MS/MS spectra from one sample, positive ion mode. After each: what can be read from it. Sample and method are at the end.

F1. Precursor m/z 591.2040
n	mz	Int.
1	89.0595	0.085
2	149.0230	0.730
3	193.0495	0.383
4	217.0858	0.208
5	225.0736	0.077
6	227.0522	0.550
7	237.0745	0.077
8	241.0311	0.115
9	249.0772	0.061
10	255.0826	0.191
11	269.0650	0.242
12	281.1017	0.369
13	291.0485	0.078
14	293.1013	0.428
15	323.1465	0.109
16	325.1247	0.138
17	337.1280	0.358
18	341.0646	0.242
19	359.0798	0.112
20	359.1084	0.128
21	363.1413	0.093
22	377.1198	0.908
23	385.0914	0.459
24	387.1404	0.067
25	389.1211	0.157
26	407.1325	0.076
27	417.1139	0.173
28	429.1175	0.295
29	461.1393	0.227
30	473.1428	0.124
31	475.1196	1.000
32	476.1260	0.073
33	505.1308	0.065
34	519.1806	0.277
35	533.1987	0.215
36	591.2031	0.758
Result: C27H36NaO13+; most likely C27H36O13 as [M+Na]+. No structure assigned. This scan alone may not settle the call. Estimated probability 0.86. Retention 14.5 min.

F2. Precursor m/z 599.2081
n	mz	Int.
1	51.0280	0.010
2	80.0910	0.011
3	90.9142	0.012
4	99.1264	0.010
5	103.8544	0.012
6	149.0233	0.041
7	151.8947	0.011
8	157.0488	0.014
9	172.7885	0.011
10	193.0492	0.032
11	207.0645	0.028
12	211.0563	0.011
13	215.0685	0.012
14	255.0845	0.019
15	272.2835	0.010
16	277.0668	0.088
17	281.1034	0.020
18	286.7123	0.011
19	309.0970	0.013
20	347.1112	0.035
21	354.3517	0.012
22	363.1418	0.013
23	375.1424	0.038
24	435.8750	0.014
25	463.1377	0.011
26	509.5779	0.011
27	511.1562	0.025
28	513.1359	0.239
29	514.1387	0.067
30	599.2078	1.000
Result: Fragment formulas: 375.1424 C20H23O7+, 347.1112 C18H19O7+, 277.0668 C12H14NaO6+, 149.0233 C8H5O3+. C29H36NaO12+; most likely C29H36O12 as [M+Na]+. No structure assigned. Estimated probability 0.88. Retention 14.6 min.

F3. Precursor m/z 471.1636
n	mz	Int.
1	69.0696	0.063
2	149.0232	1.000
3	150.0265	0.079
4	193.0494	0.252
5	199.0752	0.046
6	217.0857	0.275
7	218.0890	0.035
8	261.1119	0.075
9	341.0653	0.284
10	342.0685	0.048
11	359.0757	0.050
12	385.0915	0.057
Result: Ion formula probably C25H27O9+. Another ion of the same compound would help confirm this. Estimated probability 0.76. Retention 14.5 min.

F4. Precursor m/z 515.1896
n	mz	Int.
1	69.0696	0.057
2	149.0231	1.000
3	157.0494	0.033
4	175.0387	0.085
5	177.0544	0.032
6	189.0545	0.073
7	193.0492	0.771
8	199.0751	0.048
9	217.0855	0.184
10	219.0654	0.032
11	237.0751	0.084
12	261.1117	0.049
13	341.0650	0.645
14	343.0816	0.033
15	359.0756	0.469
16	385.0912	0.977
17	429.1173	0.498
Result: Fragments: 385.0912 C20H17O8+, 149.0231 C8H5O3+. Ion formula probably C27H31O10+. Estimated probability 0.55. Retention 14.6 min.

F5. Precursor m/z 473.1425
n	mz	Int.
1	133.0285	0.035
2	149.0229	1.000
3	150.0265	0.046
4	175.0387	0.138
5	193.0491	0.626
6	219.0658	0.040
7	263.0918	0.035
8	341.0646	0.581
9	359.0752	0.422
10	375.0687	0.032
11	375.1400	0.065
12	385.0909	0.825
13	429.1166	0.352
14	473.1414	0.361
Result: Fragments: 385.0909 C20H17O8+, 193.0491 C10H9O4+, 149.0229 C8H5O3+. Tentatively O=C1OCCOCCOC(=O)c2cccc(c2)C(=O)OCCOCCOC(=O)c2cccc1c2 or a related isomer (C24H24O10, [M+H]+). Estimated probability 0.52. Retention 14.7 min.
Ranked candidates for C24H24O10 [M+H]+: 30% O=C1OCCOCCOC(=O)c2ccc(cc2)C(=O)OCCOCCOC(=O)c2ccc1cc2 | 10% O=C1OCCOCCOC(=O)c2cccc(c2)C(=O)OCCOCCOC(=O)c2cccc1c2 | 5% O=C1OCCOCCOC(=O)c2ccccc2C(=O)OCCOCCOC(=O)c2ccccc21 | 55% other

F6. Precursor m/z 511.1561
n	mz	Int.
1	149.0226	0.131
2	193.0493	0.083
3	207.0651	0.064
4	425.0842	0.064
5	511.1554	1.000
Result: Peaks explained: 207.0651 C11H11O4+, 193.0493 C10H9O4+, 149.0226 C8H5O3+. Ion formula probably C25H28NaO10+. Estimated probability 0.57. Retention 14.5 min.

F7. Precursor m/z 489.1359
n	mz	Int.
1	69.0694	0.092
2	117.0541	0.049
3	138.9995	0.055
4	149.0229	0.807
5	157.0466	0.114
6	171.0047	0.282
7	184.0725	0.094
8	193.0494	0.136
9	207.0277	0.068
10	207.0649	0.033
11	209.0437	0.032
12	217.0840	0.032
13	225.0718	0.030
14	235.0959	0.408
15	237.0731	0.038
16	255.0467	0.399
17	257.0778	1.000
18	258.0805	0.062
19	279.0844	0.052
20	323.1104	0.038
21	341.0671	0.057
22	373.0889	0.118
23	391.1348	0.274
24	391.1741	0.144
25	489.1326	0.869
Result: Peaks explained: 391.1348 C18H24NaO8+, 257.0778 C13H14NaO4+, 255.0467 C9H12NaO7+, 235.0959 C13H15O4+, 193.0494 C10H9O4+, 149.0229 C8H5O3+. C22H26NaO11+; most likely C22H26O11 as [M+Na]+. No structure assigned. Estimated probability 0.82. Retention 14.4 min.

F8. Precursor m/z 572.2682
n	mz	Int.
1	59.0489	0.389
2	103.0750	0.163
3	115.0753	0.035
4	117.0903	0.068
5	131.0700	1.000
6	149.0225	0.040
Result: C27H42NO12+; most likely C27H38O12 as [M+NH4]+. No structure assigned. Another ion of the same compound would help confirm this. Estimated probability 0.85. Retention 14.4 min.

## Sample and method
Source given for the study: environmental samples
Instrument: Q Exactive
Preparation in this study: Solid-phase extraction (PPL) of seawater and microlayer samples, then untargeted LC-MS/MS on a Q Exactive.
Sample: extract: solid-phase extraction (PPL); material: dissolved organic matter; setting: seaspray mesocosm
Dataset: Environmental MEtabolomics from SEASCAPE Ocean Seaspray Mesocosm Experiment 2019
